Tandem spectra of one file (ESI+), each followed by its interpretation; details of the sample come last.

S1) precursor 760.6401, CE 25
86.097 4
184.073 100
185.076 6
[M+H]+ of SM 38:1;O2, C43H87N2O6P. The selected precursor is its M+1 isotope peak. Estimated probability 0.93. The spectrum may be mixed. It comes off at 661 s.

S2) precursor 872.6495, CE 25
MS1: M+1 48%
86.097 5 C5H12N+
184.073 100
575.502 10
599.502 6
872.652 5 C50H92NNaO7P+ precursor
Ion formula probably C50H92NNaO7P+. This ion alone may not settle the call. Estimated probability 0.63. It comes off at 662 s.

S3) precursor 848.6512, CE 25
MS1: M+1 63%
86.097 4 C5H12N+
184.073 100 C5H15NO4P+
848.651 5 C50H91NO7P+ precursor
Likely formula C50H90NO7P ([M+H]+, ion C50H91NO7P+). Class: Glycerophospholipids. Estimated probability 0.86. It comes off at 676 s.

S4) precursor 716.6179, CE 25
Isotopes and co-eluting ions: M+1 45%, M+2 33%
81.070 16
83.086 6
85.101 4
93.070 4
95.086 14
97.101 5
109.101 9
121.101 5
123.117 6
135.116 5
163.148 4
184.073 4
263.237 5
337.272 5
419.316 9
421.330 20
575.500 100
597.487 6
Small ions: 123.117 C9H15+, 109.101 C8H13+, 95.086 C7H11+, 83.086 C6H11+, 81.070 C6H9+. It comes off at 698 s.

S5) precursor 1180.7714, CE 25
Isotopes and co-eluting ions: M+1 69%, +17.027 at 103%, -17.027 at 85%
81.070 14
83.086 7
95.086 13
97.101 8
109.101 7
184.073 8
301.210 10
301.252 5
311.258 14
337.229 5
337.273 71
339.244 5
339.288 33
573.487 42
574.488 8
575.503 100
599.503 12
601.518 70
The ion is C62H111NNaO18+. This ion alone may not settle the call. Some main peaks are unassigned, so the spectrum may be mixed. It comes off at 688 s.

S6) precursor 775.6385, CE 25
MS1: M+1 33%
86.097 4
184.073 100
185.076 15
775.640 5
[M+H]+ of PC O-36:1, C44H88NO7P. The selected precursor is its M+1 isotope peak. Estimated probability 0.93. It comes off at 697 s.

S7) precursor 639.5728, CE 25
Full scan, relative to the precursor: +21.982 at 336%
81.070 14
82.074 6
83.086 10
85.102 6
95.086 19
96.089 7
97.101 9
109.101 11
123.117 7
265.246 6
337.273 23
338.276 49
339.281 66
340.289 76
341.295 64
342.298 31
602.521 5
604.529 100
The ion is C39H76NO5+. The selected precursor is its M+1 isotope peak. It comes off at 662 s.

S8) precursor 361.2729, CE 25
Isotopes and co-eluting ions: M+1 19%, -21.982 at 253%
79.055 10 C6H7+
81.070 17 C6H9+
91.055 15 C7H7+
93.070 15 C7H9+
95.086 17 C7H11+
105.070 15 C8H9+
107.086 10 C8H11+
117.070 8 C9H9+
119.086 17 C9H11+
121.101 11 C9H13+
129.054 14 C6H9O3+
131.085 11 C10H11+
133.101 13 C10H13+
147.116 8 C11H15+
203.179 14 C15H23+
269.226 22
287.236 13
361.273 100 C23H37O3+ precursor
The ion is C23H37O3+. Possibly formed in the source. Estimated probability 1.00. It comes off at 648 s.

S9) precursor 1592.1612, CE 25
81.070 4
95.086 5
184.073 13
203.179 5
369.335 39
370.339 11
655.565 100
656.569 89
The ion is C90H165N2O16P2+. This ion alone may not settle the call. Some main peaks are unassigned, so the spectrum may be mixed. It comes off at 676 s.

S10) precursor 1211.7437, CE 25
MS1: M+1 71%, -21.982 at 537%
81.070 7 C6H9+
95.086 6 C7H11+
109.101 4 C8H13+
256.958 11 C3H8NaO8P2+
263.236 3
274.969 100
337.273 30
339.289 16
593.224 3
599.503 25
601.518 37
611.235 33
612.238 6
613.249 18
623.503 5
873.463 10
875.481 13
1211.743 12 C63H114NaO16P2+ precursor
[M+Na]+ of C63H114O16P2; a weak lead is CCC=CCC=CCC=CCCCCCCCCCC(=O)OC(COC(=O)CCCCCCCCCCCCCCC)COP(=O)(O)OCC(O)COP(=O)(O)OCC(O)COC(=O)CCCCCCCC=CCC=CCCCCC or something close to it. Class: Glycerophospholipids. This ion alone may not settle the call. Estimated probability 0.51. It comes off at 690 s.

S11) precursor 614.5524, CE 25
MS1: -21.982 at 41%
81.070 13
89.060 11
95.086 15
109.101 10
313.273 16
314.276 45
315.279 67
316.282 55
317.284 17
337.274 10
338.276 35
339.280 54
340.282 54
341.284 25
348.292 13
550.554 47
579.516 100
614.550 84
Precursor loses H2O + NH3 to 579.516. Small ions: 109.101 C8H13+, 95.086 C7H11+, 89.060 C4H9O2+, 81.070 C6H9+. It comes off at 663 s.

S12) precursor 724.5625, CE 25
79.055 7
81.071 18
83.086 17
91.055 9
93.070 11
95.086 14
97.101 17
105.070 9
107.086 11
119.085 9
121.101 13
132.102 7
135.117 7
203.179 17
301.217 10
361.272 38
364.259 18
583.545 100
Precursor loses C2H8NO4P to 583.545. Small ions: 135.117 C10H15+, 121.101 C9H13+, 119.085 C9H11+, 107.086 C8H11+, 105.070 C8H9+, 97.101 C7H13+, 95.086 C7H11+, 93.070 C7H9+, 91.055 C7H7+, 83.086 C6H11+, 81.071 C6H9+, 79.055 C6H7+. It comes off at 661 s.

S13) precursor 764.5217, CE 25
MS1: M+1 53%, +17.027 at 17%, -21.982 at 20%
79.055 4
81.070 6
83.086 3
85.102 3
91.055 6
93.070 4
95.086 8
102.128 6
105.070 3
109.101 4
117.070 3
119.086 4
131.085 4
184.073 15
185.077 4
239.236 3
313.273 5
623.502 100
The ion is C43H75NO8P+. It comes off at 659 s.

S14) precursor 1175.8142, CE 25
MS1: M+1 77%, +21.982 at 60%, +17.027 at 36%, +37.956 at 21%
126.055 13 C6H8NO2+
138.055 9 C7H8NO2+
144.065 10 C6H10NO3+
168.065 5 C8H10NO3+
186.076 32 C8H12NO4+
204.086 80 C8H14NO5+
252.268 8
264.268 100 C18H34N+
282.278 14
366.139 6 C14H24NO10+
587.502 3
600.608 3
612.607 16
614.624 3
630.617 57
792.670 4
954.724 9 C54H100NO12+
1157.802 7 C62H113N2O17+ loss of H2O
[M+H]+ of C62H114N2O18; a weak lead is GA2 d18:1/24:1, CCCCCCCCC=CCCCCCCCCCCCCCC(=O)NC(COC1OC(CO)C(OC2OC(CO)C(OC3OC(CO)C(O)C(O)C3NC(C)=O)C(O)C2O)C(O)C1O)C(O)C=CCCCCCCCCCCCCC or something close to it. Class: Sphingolipids. Estimated probability 0.53. It comes off at 687 s.
Chance of each structure for C62H114N2O18 [M+H]+: GA2 d18:1/24:1, CCCCCCCCC=CCCCCCCCCCCCCCC(=O)NC(COC1OC(CO)C(OC2OC(CO)C(OC3OC(CO)C(O)C(O)C3NC(C)=O)C(O)C2O)C(O)C1O)C(O)C=CCCCCCCCCCCCCC 0.11; CCCCCCCCC=CCCCCCCCCCCCCCC(=O)NC(COC1OC(CO)C(OC2OC(CO)C(O)C(OC3OC(CO)C(O)C(O)C3NC(C)=O)C2O)C(O)C1O)C(O)C=CCCCCCCCCCCCCC 0.09; not listed 0.80

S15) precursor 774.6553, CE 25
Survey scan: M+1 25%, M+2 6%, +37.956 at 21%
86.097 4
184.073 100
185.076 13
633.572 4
[M+H]+ of SM 39:1;O2, C44H89N2O6P. The selected precursor is its M+1 isotope peak. Estimated probability 0.90. It comes off at 680 s.

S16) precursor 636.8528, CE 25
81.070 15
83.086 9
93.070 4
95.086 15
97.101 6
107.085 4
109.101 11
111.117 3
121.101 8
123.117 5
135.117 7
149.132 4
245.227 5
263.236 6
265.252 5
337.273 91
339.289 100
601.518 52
Small ions: 135.117 C10H15+, 123.117 C9H15+, 121.101 C9H13+, 109.101 C8H13+, 97.101 C7H13+, 95.086 C7H11+, 83.086 C6H11+, 81.070 C6H9+. It comes off at 668 s.

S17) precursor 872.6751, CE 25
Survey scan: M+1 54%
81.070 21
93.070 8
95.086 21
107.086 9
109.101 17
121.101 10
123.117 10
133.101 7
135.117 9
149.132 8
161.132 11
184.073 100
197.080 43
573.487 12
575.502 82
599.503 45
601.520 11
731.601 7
Small ions: 161.132 C12H17+, 149.132 C11H17+, 135.117 C10H15+, 133.101 C10H13+, 123.117 C9H15+, 121.101 C9H13+, 109.101 C8H13+, 107.086 C8H11+, 95.086 C7H11+, 93.070 C7H9+, 81.070 C6H9+. It comes off at 658 s.

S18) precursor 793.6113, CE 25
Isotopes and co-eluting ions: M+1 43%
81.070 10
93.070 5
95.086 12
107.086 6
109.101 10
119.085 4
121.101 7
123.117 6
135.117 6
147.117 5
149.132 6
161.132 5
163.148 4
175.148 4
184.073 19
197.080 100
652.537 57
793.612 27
Small ions: 149.132 C11H17+, 135.117 C10H15+, 123.117 C9H15+, 121.101 C9H13+, 109.101 C8H13+, 107.086 C8H11+, 95.086 C7H11+, 81.070 C6H9+. It comes off at 665 s.

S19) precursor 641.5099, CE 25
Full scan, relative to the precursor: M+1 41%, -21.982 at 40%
301.223 1
303.230 1 C18H32NaO2+
337.273 1
339.289 2
359.254 2
361.269 1
641.510 100 C39H70NaO5+ precursor
The ion is C39H70NaO5+. Class: Glycerolipids. Estimated probability 0.97. It comes off at 664 s.

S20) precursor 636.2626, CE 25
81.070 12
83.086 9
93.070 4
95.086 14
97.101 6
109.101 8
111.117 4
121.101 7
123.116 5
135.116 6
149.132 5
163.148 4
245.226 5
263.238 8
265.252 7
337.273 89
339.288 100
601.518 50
Small ions: 121.101 C9H13+, 109.101 C8H13+, 97.101 C7H13+, 95.086 C7H11+, 83.086 C6H11+, 81.070 C6H9+. The spectrum may be mixed. It comes off at 670 s.

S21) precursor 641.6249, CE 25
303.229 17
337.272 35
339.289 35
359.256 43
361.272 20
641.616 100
Ion formula probably C40H82NO4+. The selected precursor is its M+1 isotope peak. The spectrum may be mixed. It comes off at 668 s.

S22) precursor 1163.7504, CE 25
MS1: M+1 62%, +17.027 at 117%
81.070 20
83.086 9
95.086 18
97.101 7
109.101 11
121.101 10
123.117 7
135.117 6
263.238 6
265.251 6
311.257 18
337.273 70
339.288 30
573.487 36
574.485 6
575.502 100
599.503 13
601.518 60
Ion formula probably C61H113O16P2+. Some main peaks are unassigned, so the spectrum may be mixed. It comes off at 688 s.

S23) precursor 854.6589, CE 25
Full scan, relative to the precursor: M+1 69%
86.097 4 C5H12N+
184.073 100 C5H15NO4P+
854.672 7 C49H93NO8P+ precursor
Ion formula probably C49H93NO8P+. This scan alone may not settle the call. Estimated probability 0.83. It comes off at 696 s.

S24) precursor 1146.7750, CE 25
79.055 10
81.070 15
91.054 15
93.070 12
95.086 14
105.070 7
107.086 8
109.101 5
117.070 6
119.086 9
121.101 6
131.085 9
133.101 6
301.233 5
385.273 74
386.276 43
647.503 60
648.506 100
Small ions: 133.101 C10H13+, 131.085 C10H11+, 121.101 C9H13+, 119.086 C9H11+, 117.070 C9H9+, 107.086 C8H11+, 105.070 C8H9+, 95.086 C7H11+, 93.070 C7H9+, 91.054 C7H7+, 81.070 C6H9+, 79.055 C6H7+. Commonly read as 91.054 (benzyl or tropylium), though other structures fit. It comes off at 680 s.

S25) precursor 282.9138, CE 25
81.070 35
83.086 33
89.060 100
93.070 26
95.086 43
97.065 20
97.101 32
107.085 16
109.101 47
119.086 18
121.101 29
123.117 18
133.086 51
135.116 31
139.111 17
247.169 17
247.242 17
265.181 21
Small ions: 81.070 C6H9+. It comes off at 669 s.

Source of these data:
Species: Mus musculus
Instrument: Thermo Q Exactive Plus Orbitrap
Run details: treatment: 24 h fasting, no NAC; genotype: wild type; material: liver; method: positive mode, reversed phase C18; chromatography: Reversed phase; ACQUITY UPLC CSH C18 (100 x 2.1mm,1.7um)
Data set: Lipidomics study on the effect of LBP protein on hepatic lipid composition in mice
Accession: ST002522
